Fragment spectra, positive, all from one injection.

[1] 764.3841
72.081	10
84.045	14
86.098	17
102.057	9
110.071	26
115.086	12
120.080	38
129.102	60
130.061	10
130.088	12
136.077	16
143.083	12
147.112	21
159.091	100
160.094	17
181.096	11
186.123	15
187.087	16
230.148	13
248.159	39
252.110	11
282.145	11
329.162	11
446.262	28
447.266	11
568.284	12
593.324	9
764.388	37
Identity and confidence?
Low-mass fragments fit 136.077 C8H10NO+, 130.088 C6H12NO2+, 110.071 C5H8N3+, 84.045 C4H6NO+, 72.081 C4H10N+. Possible markers: 136.077 (tyrosine immonium), 110.071 (histidine immonium). No formula scored well. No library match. RT = 4.0 min

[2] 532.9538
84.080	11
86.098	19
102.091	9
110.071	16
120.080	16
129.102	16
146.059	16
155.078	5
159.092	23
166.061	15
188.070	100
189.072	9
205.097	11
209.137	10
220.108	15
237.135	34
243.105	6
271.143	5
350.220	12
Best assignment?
Low-mass fragments fit 159.092 C10H11N2+, 110.071 C5H8N3+, 86.098 C5H12N+, 84.080 C5H10N+. Possible markers: 159.092 (tryptophan immonium), 110.071 (histidine immonium), 86.098 (leucine or isoleucine immonium). No formula scored well. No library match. RT = 3.6 min

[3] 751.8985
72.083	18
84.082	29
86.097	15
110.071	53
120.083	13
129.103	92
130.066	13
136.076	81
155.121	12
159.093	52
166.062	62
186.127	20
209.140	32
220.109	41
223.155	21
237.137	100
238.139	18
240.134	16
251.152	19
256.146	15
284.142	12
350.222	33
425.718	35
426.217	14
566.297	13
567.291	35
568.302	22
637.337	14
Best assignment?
Low-mass fragments fit 159.093 C10H11N2+, 130.066 C9H8N+, 110.071 C5H8N3+, 86.097 C5H12N+. Possible markers: 159.093 (tryptophan immonium), 110.071 (histidine immonium), 86.097 (leucine or isoleucine immonium). No formula scored well. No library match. RT = 4.3 min

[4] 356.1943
164.106	6	C8H15NNaO+ (C10H12N2O2 lost)
165.108	1
244.120	3
271.094	1
271.141	42	C14H20N2NaO2+ (C4H7NO lost)
272.145	7
273.151	1
354.181	1
356.194	100	C18H27N3NaO3+ precursor
Which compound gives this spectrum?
Ion formula probably C18H27N3NaO3+. This ion alone may not settle the call. Estimated probability 0.64. RT = 3.0 min

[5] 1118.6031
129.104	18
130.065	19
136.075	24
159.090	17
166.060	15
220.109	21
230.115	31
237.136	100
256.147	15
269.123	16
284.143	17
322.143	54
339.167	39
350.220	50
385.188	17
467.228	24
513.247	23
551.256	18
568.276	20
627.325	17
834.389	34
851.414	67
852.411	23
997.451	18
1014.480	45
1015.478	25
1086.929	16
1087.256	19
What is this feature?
Low-mass fragments fit 130.065 C9H8N+. Possible markers: 130.065 (indole methylene). No formula scored well. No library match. RT = 4.3 min

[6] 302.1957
81.070	7	C6H9+
84.081	5	C5H10N+
102.091	100	C5H12NO+
103.092	3
123.116	42	C9H15+ (C6H13NO5 lost)
124.119	5
128.106	7
248.938	4
263.899	4
281.911	3
302.195	24	C15H28NO5+ precursor
Annotation?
Tentatively CC1(C)CC(OC(=O)CCC(=O)O)CC(C)(C)N1CCO (C15H27NO5, [M+H]+). Estimated probability 0.66. RT = 0.8 min.
Candidates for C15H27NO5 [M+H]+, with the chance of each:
  CC1(C)CC(OC(=O)CCC(=O)O)CC(C)(C)N1CCO 0.66
  CC1(C)CC(O)CC(C)(C)N1CCOC(=O)CCC(=O)O 0.05
  CCON1C(C)(C)CC(OC(=O)CCC(=O)O)CC1(C)C 0.04
  CC(O)N1C(C)(C)CC(OC(=O)CCC(=O)O)CC1(C)C 0.03
  none of these 0.22

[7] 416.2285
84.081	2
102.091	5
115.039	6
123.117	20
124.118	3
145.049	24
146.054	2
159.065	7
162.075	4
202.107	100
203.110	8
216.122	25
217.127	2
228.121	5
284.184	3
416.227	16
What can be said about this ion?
Ion formula probably C20H34NO8+. A better scan would help confirm this. RT = 3.0 min

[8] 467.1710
135.080	7	C9H11O+
202.108	6
467.171	100	C24H28NaO8+ precursor
Annotation?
Ion C24H28NaO8+, likely [M+Na]+ of C24H28O8; structure open. This ion alone may not settle the call. Estimated probability 0.71. RT = 4.8 min

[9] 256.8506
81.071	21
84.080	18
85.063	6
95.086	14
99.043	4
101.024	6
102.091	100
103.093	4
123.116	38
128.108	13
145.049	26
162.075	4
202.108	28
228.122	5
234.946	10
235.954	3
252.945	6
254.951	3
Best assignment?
No formula scored well. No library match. RT = 2.7 min

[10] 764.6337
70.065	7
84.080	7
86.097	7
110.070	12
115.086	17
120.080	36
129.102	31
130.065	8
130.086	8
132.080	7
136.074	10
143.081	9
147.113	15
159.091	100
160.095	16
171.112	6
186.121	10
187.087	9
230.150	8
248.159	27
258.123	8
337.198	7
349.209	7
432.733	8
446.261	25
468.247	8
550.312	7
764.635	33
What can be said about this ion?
Low-mass fragments fit 115.086 C5H11N2O+, 86.097 C5H12N+, 84.080 C5H10N+, 70.065 C4H8N+. No formula scored well. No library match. RT = 4.0 min

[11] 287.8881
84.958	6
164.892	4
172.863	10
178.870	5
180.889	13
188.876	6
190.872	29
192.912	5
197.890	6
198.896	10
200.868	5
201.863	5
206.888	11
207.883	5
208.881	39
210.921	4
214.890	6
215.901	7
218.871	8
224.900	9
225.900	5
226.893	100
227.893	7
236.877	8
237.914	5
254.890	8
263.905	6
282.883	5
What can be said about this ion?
Reads as inorganic or metal-containing ion. Estimated probability 0.80. RT = 12.5 min

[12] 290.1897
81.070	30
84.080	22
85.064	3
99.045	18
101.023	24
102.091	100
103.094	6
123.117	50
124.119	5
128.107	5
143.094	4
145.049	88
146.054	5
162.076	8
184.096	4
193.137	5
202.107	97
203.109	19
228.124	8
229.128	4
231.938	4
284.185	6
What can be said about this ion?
Low-mass fragments fit 123.117 C9H15+, 99.045 C5H7O2+, 84.080 C5H10N+, 81.070 C6H9+. Possible markers: 84.080 (lysine or pipecolate immonium). No formula scored well. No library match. RT = 2.9 min

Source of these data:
Organism or sample type: Mus musculus
MS platform: impact
Preparation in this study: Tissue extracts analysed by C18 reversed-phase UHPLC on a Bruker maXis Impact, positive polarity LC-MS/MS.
This injection: method: C18 RP-UHPLC positive maXis Impact; material: cervix
Repository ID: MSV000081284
